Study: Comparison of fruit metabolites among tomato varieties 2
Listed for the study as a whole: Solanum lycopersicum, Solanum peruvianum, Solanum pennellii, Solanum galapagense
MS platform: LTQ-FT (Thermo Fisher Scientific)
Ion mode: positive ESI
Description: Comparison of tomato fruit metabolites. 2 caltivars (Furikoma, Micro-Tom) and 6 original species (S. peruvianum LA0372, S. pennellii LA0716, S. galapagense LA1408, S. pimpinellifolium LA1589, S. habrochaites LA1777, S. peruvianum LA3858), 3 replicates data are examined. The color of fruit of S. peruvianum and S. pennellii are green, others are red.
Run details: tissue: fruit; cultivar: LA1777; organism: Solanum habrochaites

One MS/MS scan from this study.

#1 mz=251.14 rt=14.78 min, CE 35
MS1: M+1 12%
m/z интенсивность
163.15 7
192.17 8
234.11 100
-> Tentative composition C13H19N2O3+. This scan alone may not settle the call.
